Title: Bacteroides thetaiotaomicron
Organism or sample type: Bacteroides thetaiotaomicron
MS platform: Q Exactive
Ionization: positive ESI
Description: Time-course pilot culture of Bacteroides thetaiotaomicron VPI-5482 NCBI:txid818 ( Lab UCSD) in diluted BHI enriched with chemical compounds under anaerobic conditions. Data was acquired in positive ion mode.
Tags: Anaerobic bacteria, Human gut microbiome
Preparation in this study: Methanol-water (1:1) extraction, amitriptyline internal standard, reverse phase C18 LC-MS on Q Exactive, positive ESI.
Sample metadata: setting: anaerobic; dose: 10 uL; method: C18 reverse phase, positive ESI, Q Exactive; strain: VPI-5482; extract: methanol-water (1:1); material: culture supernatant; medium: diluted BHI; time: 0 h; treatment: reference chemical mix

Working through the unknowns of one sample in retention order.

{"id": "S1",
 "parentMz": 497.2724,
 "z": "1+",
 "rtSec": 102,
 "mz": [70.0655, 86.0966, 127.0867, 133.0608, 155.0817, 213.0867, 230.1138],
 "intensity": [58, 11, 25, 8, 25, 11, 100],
 "assignment": ["C4H8N+", "C5H12N+", "C6H11N2O+", "C4H9N2O3+", "C7H11N2O2+", "C9H13N2O4+", "C9H16N3O4+"]}
ID: Tentatively CCC(C)C(NC(=O)C1CCCN1C(=O)CN)C(=O)N1CCCC1C(=O)NC(CC(N)=O)C(=O)O or a related isomer (C22H36N6O7, [M+H]+). Likely class: Polypeptides. Confidence 0.52.
Candidates for C22H36N6O7 [M+H]+, with the chance of each: CCC(C)C(NC(=O)C1CCCN1C(=O)CN)C(=O)N1CCCC1C(=O)NC(CC(N)=O)C(=O)O 0.20; CC(C)CC(NC(=O)C1CCCN1C(=O)CN)C(=O)N1CCCC1C(=O)NC(CC(N)=O)C(=O)O (in silico) 0.06; other 0.74

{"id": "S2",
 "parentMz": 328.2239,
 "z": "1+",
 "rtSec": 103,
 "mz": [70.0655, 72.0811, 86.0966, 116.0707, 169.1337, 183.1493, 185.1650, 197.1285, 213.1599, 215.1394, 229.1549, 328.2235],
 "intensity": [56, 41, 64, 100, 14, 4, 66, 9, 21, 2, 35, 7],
 "assignment": ["C4H8N+", "C4H10N+", "C5H12N+", "C5H10NO2+", "C9H17N2O+", "C10H19N2O+", "C10H21N2O+", "C10H17N2O2+", "C11H21N2O2+", "", "C11H21N2O3+ loss of C5H9NO", "C16H30N3O4+ precursor"]}
ID: Tentatively Leu-Val-Pro, CC(C)CC(N)C(=O)NC(C(=O)N1CCCC1C(=O)O)C(C)C or a related isomer (C16H29N3O4, [M+H]+). Likely class: Carboxylic acids and derivatives. Confidence 0.52.
Candidates for C16H29N3O4 [M+H]+, with the chance of each: Ile-Val-Pro, CCC(C)C(N)C(=O)NC(C(=O)N1CCCC1C(=O)O)C(C)C 0.14; Leu-Val-Pro, CC(C)CC(N)C(=O)NC(C(=O)N1CCCC1C(=O)O)C(C)C 0.06; Val-Ile-Pro, CCC(C)C(NC(=O)C(N)C(C)C)C(=O)N1CCCC1C(=O)O 0.06; other 0.74

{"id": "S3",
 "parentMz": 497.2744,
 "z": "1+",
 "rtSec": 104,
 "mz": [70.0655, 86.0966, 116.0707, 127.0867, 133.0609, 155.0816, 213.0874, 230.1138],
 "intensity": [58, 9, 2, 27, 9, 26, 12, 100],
 "assignment": ["C4H8N+", "C5H12N+", "", "C6H11N2O+", "C4H9N2O3+", "C7H11N2O2+", "C9H13N2O4+", "C9H16N3O4+"]}
ID: Tentatively CCC(C)C(NC(=O)C1CCCN1C(=O)CN)C(=O)N1CCCC1C(=O)NC(CC(N)=O)C(=O)O or a related isomer (C22H36N6O7, [M+H]+). Likely class: Polypeptides. Confidence 0.52.
Candidates for C22H36N6O7 [M+H]+, with the chance of each: CCC(C)C(NC(=O)C1CCCN1C(=O)CN)C(=O)N1CCCC1C(=O)NC(CC(N)=O)C(=O)O 0.20; CC(C)CC(NC(=O)C1CCCN1C(=O)CN)C(=O)N1CCCC1C(=O)NC(CC(N)=O)C(=O)O (in silico) 0.06; other 0.74

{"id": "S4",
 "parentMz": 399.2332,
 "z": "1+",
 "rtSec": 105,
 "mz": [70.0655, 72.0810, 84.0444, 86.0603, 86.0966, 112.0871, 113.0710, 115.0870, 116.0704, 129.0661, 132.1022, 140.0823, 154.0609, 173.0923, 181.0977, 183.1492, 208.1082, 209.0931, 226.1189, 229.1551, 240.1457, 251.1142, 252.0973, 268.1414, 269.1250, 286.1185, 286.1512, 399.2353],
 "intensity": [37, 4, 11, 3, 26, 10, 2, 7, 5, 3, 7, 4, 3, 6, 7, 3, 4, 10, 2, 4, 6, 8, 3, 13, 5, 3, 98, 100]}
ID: Likely magnesium adduct ion: MgC18H35N2O6+. Confidence 0.51.

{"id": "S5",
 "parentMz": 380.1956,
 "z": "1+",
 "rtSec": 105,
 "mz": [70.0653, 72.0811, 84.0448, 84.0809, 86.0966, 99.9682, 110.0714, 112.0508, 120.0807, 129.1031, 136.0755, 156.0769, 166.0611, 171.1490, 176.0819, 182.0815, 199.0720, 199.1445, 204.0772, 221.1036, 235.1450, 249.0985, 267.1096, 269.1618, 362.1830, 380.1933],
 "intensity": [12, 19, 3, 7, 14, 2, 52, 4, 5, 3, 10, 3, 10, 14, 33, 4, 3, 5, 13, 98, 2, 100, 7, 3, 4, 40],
 "assignment": ["C4H8N+", "C4H10N+", "", "C5H10N+", "C5H12N+", "", "C5H8N3+", "", "C8H10N+", "", "C8H10NO+", "", "C7H8N3O2+", "C9H19N2O+", "C9H10N3O+", "C9H12NO3+", "", "C10H19N2O2+", "C10H10N3O2+", "C10H13N4O2+", "", "C11H13N4O3+", "C11H15N4O4+", "", "", "C17H26N5O5+ precursor"]}
ID: Ion formula probably C17H26N5O5+. Confidence 0.74.

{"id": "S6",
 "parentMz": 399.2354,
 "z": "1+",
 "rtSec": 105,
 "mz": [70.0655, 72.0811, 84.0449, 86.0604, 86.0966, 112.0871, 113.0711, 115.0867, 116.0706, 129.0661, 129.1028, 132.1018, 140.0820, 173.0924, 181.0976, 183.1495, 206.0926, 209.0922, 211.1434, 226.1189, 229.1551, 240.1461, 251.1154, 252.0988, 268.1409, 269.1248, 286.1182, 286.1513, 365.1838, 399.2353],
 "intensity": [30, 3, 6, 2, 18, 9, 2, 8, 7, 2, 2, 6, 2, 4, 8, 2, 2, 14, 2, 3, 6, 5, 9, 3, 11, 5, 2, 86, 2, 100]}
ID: Likely magnesium adduct ion: MgC18H35N2O6+. Confidence 0.51.

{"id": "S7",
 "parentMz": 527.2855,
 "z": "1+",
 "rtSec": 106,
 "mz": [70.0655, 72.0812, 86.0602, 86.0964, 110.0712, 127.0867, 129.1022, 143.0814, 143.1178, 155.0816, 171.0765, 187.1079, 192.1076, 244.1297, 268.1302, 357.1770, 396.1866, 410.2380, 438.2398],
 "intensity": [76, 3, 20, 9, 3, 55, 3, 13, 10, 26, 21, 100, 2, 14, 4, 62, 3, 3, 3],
 "assignment": ["C4H8N+", "", "C4H8NO+", "C5H12N+", "", "C6H11N2O+", "", "C6H11N2O2+", "C7H15N2O+", "C7H11N2O2+", "C7H11N2O3+", "C8H15N2O3+", "", "C10H18N3O4+", "", "C15H25N4O6+", "", "", ""]}
ID: C23H39N6O8+; most likely C23H38N6O8 as [M+H]+. No structure assigned. Confidence 0.87.

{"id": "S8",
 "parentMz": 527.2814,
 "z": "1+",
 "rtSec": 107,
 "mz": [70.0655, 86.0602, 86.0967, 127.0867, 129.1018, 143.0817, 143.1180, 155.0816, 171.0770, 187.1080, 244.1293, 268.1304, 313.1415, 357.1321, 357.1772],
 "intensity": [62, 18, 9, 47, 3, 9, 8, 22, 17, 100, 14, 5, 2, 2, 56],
 "assignment": ["C4H8N+", "C4H8NO+", "C5H12N+", "C6H11N2O+", "", "C6H11N2O2+", "C7H15N2O+", "C7H11N2O2+", "C7H11N2O3+", "C8H15N2O3+", "C10H18N3O4+", "C12H18N3O4+", "", "", "C15H25N4O6+"]}
ID: C23H39N6O8+; most likely C23H38N6O8 as [M+H]+. No structure assigned. Confidence 0.87.

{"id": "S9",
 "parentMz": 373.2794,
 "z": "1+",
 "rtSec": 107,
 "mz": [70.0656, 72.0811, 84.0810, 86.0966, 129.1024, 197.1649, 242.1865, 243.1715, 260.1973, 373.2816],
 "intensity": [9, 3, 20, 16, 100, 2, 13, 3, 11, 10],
 "assignment": ["C4H8N+", "", "C5H10N+", "C5H12N+", "C6H13N2O+", "", "C12H24N3O2+", "", "C12H26N3O3+", "C18H37N4O4+ precursor"]}
ID: Tentatively Lys-Ile-Leu, CCC(C)C(NC(=O)C(N)CCCCN)C(=O)NC(CC(C)C)C(=O)O or a related isomer (C18H36N4O4, [M+H]+). Likely class: Polypeptides. Confidence 0.52.

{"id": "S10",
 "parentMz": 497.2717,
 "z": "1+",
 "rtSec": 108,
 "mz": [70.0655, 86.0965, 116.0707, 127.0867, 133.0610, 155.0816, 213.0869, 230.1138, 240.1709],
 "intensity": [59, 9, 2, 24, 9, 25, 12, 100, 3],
 "assignment": ["C4H8N+", "C5H12N+", "", "C6H11N2O+", "C4H9N2O3+", "C7H11N2O2+", "C9H13N2O4+", "C9H16N3O4+", ""]}
ID: Tentatively CCC(C)C(NC(=O)C1CCCN1C(=O)CN)C(=O)N1CCCC1C(=O)NC(CC(N)=O)C(=O)O or a related isomer (C22H36N6O7, [M+H]+). Likely class: Polypeptides. Confidence 0.52.
Candidates for C22H36N6O7 [M+H]+, with the chance of each: CCC(C)C(NC(=O)C1CCCN1C(=O)CN)C(=O)N1CCCC1C(=O)NC(CC(N)=O)C(=O)O 0.20; CC(C)CC(NC(=O)C1CCCN1C(=O)CN)C(=O)N1CCCC1C(=O)NC(CC(N)=O)C(=O)O (in silico) 0.06; other 0.74

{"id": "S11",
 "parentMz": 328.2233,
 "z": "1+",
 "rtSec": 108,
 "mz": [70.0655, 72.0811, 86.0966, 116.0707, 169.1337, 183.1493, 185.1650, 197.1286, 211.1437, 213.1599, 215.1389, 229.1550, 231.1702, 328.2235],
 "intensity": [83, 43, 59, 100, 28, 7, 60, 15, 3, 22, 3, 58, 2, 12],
 "assignment": ["C4H8N+", "C4H10N+", "C5H12N+", "C5H10NO2+", "C9H17N2O+", "C10H19N2O+", "C10H21N2O+", "C10H17N2O2+", "", "C11H21N2O2+", "", "C11H21N2O3+ loss of C5H9NO", "", "C16H30N3O4+ precursor"]}
ID: Tentatively Leu-Val-Pro, CC(C)CC(N)C(=O)NC(C(=O)N1CCCC1C(=O)O)C(C)C or a related isomer (C16H29N3O4, [M+H]+). Likely class: Carboxylic acids and derivatives. Confidence 0.52.
Candidates for C16H29N3O4 [M+H]+, with the chance of each: Ile-Val-Pro, CCC(C)C(N)C(=O)NC(C(=O)N1CCCC1C(=O)O)C(C)C 0.14; Leu-Val-Pro, CC(C)CC(N)C(=O)NC(C(=O)N1CCCC1C(=O)O)C(C)C 0.06; Val-Ile-Pro, CCC(C)C(NC(=O)C(N)C(C)C)C(=O)N1CCCC1C(=O)O 0.06; other 0.74

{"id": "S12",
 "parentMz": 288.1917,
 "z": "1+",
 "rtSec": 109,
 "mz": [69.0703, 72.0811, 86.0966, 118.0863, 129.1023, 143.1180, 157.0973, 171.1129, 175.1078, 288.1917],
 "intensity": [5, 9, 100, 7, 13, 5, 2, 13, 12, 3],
 "assignment": ["C5H9+", "C4H10N+", "C5H12N+", "C5H12NO2+", "C6H13N2O+", "C7H15N2O+", "", "C8H15N2O2+", "C7H15N2O3+", "C13H26N3O4+ precursor"]}
ID: Tentatively Ile-Gly-Val, CCC(C)C(N)C(=O)NCC(=O)NC(C(=O)O)C(C)C or a related isomer (C13H25N3O4, [M+H]+). Likely class: Polypeptides. Confidence 0.57.
Candidates for C13H25N3O4 [M+H]+, with the chance of each: Ile-Gly-Val, CCC(C)C(N)C(=O)NCC(=O)NC(C(=O)O)C(C)C 0.57; Leu-Gly-Val, CC(C)CC(N)C(=O)NCC(=O)NC(C(=O)O)C(C)C 0.06; other 0.37

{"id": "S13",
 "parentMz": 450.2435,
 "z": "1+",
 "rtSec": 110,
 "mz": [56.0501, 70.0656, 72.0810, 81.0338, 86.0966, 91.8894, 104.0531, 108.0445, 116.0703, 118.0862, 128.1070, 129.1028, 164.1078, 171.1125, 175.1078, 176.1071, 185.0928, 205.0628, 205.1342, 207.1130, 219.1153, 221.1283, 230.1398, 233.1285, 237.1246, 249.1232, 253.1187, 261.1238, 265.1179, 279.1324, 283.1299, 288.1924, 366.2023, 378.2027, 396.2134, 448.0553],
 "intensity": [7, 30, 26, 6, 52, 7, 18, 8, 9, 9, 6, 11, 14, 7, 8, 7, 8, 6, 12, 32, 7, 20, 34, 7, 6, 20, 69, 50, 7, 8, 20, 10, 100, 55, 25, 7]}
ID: Likely magnesium adduct ion: MgC18H39N4O5Cl+. Confidence 0.74.

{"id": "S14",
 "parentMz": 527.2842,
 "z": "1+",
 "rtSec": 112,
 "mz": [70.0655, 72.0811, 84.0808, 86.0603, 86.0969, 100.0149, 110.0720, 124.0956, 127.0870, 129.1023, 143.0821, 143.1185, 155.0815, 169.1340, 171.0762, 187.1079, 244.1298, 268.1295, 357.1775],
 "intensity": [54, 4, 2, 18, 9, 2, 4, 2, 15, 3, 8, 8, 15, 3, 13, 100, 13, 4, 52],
 "assignment": ["C4H8N+", "", "", "C4H8NO+", "C5H12N+", "", "C5H8N3+", "", "C6H11N2O+", "", "C6H11N2O2+", "C7H15N2O+", "C7H11N2O2+", "", "C7H11N2O3+", "C8H15N2O3+", "C10H18N3O4+", "C12H18N3O4+", "C15H25N4O6+"]}
ID: C23H39N6O8+; most likely C23H38N6O8 as [M+H]+. No structure assigned. Confidence 0.87.

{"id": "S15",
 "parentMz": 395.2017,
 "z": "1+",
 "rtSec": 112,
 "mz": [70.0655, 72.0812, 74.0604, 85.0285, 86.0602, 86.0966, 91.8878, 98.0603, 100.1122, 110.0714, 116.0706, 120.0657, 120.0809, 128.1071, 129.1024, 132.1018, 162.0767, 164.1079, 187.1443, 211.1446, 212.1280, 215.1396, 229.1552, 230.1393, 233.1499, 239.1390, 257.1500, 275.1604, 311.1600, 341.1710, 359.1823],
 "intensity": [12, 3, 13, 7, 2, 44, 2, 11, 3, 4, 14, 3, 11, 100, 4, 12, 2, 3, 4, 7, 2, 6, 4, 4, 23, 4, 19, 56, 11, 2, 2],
 "assignment": ["C4H8N+", "", "C3H8NO+", "C4H5O2+", "", "C5H12N+", "", "C5H8NO+", "", "", "C5H10NO2+", "", "C8H10N+", "C7H14NO+", "", "C6H14NO2+", "", "", "", "C11H19N2O2+", "", "C10H19N2O3+", "", "", "C10H21N2O4+", "", "C12H21N2O4+", "C12H23N2O5+", "C15H23N2O5+ loss of CH8O4", "", ""]}
ID: Ion formula probably C16H31N2O9+. Confidence 0.64.

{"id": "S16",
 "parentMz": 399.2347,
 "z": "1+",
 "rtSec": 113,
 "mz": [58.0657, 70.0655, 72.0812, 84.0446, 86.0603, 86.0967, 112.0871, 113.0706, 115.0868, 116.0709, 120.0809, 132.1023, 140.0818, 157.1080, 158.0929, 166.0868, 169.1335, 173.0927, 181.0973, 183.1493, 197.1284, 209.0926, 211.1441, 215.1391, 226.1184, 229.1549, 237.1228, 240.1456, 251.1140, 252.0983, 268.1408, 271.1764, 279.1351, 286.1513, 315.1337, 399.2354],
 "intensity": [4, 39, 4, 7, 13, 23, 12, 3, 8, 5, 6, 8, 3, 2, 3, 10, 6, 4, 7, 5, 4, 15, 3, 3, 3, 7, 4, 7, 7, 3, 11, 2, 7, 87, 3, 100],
 "assignment": ["C3H8N+", "C4H8N+", "C4H10N+", "C4H6NO+", "C4H8NO+", "C5H12N+", "C5H10N3+", "C5H9N2O+", "C5H11N2O+", "C5H10NO2+", "C8H10N+", "C6H14NO2+", "", "", "", "C9H12NO2+", "C9H17N2O+", "C7H13N2O3+", "C9H13N2O2+", "C10H19N2O+", "C10H17N2O2+", "C10H13N2O3+", "C11H19N2O2+", "", "", "C11H21N2O3+", "C12H17N2O3+", "C10H18N5O2+", "C11H15N4O3+", "", "C11H18N5O3+", "", "C14H19N2O4+", "C11H20N5O4+", "", "C17H31N6O5+ precursor"]}
ID: Ion formula probably C17H31N6O5+. This spectrum alone may not be enough to confirm it. Confidence 0.53.
Candidates for C17H30N6O5 [M+H]+, with the chance of each: CC(C)CC(NC(=O)C1CCC(=O)N1)C(=O)NC(CCCN=C(N)N)C(=O)O 0.10; Pyroglutamylisoleucylarginine, CCC(C)C(NC(=O)C1CCC(=O)N1)C(=O)NC(CCCN=C(N)N)C(=O)O 0.03; other 0.87
